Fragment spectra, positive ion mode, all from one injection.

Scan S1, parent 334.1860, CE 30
vs, >50%: m/z 97.0646 [C6H9O+] 113.0595 [C6H9O2+] 183.9772 188.8490
What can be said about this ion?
Ion formula C15H28NO7+; adduct and structure open. This scan alone may not settle the call. Confidence 0.92. RT 981 s.

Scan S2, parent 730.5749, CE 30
m, 5-20%: m/z 103.8564 325.2768 [C23H35N+•] 351.2115
s, 20-50%: m/z 572.5809 589.5575 590.5844 [C39H76NO2+ (C2H5O5P lost)]
vs, >50%: m/z 339.2883 [C21H39O3+]
What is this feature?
Likely formula C41H80NO7P ([M+H]+, ion C41H81NO7P+). Class: Glycerophospholipids. Confidence 0.91. RT 982 s.

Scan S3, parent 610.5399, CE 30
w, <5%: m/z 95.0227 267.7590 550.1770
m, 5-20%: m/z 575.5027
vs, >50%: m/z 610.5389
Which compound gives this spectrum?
Ion formula probably C37H72NO5+. This scan alone may not settle the call. RT 983 s.

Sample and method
Mass spectrometer: Thermo Orbitrap ID-X Tribrid
This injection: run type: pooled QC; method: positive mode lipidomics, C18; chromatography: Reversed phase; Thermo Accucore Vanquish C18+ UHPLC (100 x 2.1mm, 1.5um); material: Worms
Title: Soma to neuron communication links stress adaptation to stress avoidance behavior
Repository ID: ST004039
